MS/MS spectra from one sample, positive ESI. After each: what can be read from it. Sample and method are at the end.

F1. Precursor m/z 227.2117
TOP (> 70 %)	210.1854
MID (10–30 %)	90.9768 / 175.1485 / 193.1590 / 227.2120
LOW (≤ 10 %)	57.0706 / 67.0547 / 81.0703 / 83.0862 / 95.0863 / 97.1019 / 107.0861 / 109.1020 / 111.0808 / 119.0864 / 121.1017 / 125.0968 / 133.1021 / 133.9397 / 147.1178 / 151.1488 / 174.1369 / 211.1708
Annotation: Best ion formula, uncertain: C13H27N2O+. This spectrum alone may not be enough to confirm it. tR 10.0 min.

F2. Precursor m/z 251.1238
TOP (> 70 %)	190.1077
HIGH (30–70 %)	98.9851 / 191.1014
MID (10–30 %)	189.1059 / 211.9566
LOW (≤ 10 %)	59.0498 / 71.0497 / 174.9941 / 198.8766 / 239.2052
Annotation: Small ions: 71.0497 C4H7O+, 59.0498 C3H7O+. tR 2.1 min.

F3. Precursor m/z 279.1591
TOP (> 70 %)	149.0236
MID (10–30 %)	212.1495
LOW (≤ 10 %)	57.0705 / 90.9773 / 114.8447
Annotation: Composition C16H23O4+; not identified further. tR 18.5 min.

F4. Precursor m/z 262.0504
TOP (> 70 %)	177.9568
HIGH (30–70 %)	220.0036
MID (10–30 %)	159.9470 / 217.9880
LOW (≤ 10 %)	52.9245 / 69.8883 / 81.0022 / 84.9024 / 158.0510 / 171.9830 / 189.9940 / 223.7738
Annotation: Likely inorganic or metal-containing ion. Estimated probability 0.80. tR 19.5 min.

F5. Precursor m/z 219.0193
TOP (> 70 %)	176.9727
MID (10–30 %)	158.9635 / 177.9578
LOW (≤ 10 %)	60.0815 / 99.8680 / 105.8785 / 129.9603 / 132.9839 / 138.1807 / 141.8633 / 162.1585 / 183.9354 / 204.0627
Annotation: Likely inorganic or metal-containing ion. Estimated probability 0.65. tR 23.9 min.

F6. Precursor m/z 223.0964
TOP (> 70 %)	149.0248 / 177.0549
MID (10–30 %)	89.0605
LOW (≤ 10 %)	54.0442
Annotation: Tentatively Diethyl phthalate, CCOC(=O)c1ccccc1C(=O)OCC or a related isomer (C12H14O4, [M+H]+). Estimated probability 0.54. tR 18.8 min.
Peak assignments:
89.0605 C4H9O2+
149.0248 C8H5O3+ loss of C4H10O
Candidates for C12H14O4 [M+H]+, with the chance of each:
Diethyl phthalate, CCOC(=O)c1ccccc1C(=O)OCC: 0.48
other: 0.52

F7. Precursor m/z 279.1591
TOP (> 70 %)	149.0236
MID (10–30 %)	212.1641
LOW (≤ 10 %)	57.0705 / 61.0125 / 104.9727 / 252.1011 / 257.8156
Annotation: Tentatively Dibutyl phthalate, CCCCOC(=O)c1ccccc1C(=O)OCCCC or a related isomer (C16H22O4, [M+H]+). tR 20.4 min.

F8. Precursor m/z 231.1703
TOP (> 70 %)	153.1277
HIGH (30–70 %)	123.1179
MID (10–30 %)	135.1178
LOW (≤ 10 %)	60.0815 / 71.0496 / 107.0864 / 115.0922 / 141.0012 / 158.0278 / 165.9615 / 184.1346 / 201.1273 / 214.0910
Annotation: Small ions: 123.1179 C9H15+, 71.0496 C4H7O+, 60.0815 C3H10N+. tR 1.9 min.

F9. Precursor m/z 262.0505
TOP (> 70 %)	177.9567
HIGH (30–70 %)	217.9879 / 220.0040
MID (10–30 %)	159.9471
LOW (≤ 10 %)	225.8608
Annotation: Likely inorganic or metal-containing ion. Estimated probability 0.80. tR 22.5 min.

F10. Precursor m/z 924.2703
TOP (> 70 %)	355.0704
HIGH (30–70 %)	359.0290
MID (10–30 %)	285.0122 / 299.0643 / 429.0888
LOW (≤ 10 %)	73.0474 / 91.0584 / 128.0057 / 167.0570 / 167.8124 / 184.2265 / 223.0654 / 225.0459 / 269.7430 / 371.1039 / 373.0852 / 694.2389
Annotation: Likely siloxane background ion. Estimated probability 0.95. tR 16.4 min.

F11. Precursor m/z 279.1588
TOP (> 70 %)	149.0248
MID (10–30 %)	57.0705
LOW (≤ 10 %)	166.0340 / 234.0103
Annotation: Likely formula C16H22O4 ([M+H]+, ion C16H23O4+). Estimated probability 0.85. tR 18.8 min.
Peak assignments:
57.0705 C4H9+
149.0248 C8H5O3+
Candidates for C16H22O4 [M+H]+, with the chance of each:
Dibutyl phthalate, CCCCOC(=O)c1ccccc1C(=O)OCCCC: 0.30
Diisobutyl phthalate, CC(C)COC(=O)c1ccccc1C(=O)OCC(C)C: 0.11
other: 0.59

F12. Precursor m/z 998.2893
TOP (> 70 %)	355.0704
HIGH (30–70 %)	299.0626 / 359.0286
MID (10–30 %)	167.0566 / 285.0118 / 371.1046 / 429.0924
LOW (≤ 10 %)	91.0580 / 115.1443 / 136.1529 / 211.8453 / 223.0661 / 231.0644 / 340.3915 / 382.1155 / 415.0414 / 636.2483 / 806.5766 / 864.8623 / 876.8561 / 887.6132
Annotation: Likely siloxane background ion. Estimated probability 0.95. tR 17.2 min.

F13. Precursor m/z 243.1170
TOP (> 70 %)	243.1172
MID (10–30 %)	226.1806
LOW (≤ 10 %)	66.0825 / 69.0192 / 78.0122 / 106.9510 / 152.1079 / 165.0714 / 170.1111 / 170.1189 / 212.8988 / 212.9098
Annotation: Precursor loses C6H6 to 165.0714. Small ions: 170.1189 C9H16NO2+. tR 3.5 min.

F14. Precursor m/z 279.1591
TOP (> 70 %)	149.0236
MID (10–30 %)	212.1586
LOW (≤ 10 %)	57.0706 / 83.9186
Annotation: Composition C16H23O4+; not identified further. tR 23.1 min.

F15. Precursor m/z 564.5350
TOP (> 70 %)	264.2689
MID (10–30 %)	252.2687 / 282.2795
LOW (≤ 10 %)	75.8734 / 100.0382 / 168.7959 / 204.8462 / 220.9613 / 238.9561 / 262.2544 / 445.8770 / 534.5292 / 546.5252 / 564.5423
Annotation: Best ion formula, uncertain: C36H70NO3+. This spectrum alone may not be enough to confirm it. tR 17.8 min.

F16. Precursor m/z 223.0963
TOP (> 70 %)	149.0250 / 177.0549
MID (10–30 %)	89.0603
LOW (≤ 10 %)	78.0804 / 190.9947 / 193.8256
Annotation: Tentatively Diethyl phthalate, CCOC(=O)c1ccccc1C(=O)OCC (C12H14O4, [M+H]+). Estimated probability 0.61. tR 19.7 min.
Peak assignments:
89.0603 C4H9O2+
149.0250 C8H5O3+ loss of C4H10O
Candidates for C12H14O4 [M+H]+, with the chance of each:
Diethyl phthalate, CCOC(=O)c1ccccc1C(=O)OCC: 0.61
Monobutyl phthalate, CCCCOC(=O)c1ccccc1C(=O)O: 0.04
other: 0.35

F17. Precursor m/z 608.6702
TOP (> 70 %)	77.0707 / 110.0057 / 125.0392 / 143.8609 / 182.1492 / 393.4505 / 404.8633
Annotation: Best ion formula, uncertain: C41H86NO+. Some main peaks are unassigned, so the spectrum may be mixed. tR 19.6 min.

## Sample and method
Source: Komagataella phaffii
Acquired on: Q Exactive HF
Extract: lipid extract
Method: reverse phase C18 (HSS T3), positive mode, Q Exactive HF
Data set: Komagataella phaffii lipids RP 27min
Accession: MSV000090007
